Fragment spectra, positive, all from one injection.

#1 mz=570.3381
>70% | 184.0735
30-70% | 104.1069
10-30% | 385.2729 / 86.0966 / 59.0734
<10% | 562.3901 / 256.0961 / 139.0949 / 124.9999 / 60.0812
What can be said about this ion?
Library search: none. Tentative formulas, best first: C24H54NNaO10P+, score 0.12; C26H53NO10P+, score 0.09. By mass alone: 104.1069 C5H14NO+, 86.0966 C5H12N+. Commonly read as 104.1069 (choline), though other structures fit. RT = 5.8 min

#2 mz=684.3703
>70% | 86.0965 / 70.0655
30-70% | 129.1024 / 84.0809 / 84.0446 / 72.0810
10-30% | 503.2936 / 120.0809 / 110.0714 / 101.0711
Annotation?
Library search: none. No confident formula. By mass alone: 129.1024 C6H13N2O+, 120.0809 C8H10N+, 110.0714 C5H8N3+, 101.0711 C4H9N2O+, 86.0965 C5H12N+, 84.0809 C5H10N+, 84.0446 C4H6NO+, 72.0810 C4H10N+, 70.0655 C4H8N+. Commonly read as 120.0809 (phenylalanine immonium), 86.0965 (leucine or isoleucine immonium), 84.0809 (lysine or pipecolate immonium), though other structures fit. RT = 3.2 min

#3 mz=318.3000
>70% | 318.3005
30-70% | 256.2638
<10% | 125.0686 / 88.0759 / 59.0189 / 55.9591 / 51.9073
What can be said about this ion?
Tentative composition C18H40NO3+. Estimated probability 0.87. RT = 5.0 min.
Candidates for C18H39NO3 [M+H]+, with the chance of each: N,N-bis(3-hydroxypropyl)dodecan-1-amine oxide, CCCCCCCCCCCC[N+]([O-])(CCCO)CCCO: 0.11 | 2-[bis(2-hydroxyethyl)amino]tetradecan-1-ol, CCCCCCCCCCCCC(CO)N(CCO)CCO: 0.03 | not listed: 0.86
Peaks: 318.3005: C18H40NO3+ precursor | 256.2638: C16H34NO+ (C2H6O2 lost) | 88.0759: C4H10NO+

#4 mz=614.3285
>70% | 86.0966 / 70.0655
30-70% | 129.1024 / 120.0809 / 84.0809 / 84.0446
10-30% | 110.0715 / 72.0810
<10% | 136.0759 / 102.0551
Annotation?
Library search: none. Tentative formulas, best first: C29H48N3O11+, score 0.11. By mass alone: 136.0759 C8H10NO+, 129.1024 C6H13N2O+, 120.0809 C8H10N+, 110.0715 C5H8N3+, 102.0551 C4H8NO2+, 86.0966 C5H12N+, 84.0809 C5H10N+, 84.0446 C4H6NO+, 72.0810 C4H10N+, 70.0655 C4H8N+. Commonly read as 120.0809 (phenylalanine immonium), 110.0715 (histidine immonium), 86.0966 (leucine or isoleucine immonium), though other structures fit. RT = 3.3 min

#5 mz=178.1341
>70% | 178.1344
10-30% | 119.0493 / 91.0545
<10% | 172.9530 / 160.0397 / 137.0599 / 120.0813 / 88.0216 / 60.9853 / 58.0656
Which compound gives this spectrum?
Tentative composition C10H16N3+. RT = 0.9 min

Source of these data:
Organism: Mus musculus
Acquired on: Q Exactive
Extract: methanol-water (1:1)
Material: stomach
Method: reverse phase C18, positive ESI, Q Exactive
Study: ABX 3D Mouse Plates 1-16
Keywords: 3DMouse
Accession: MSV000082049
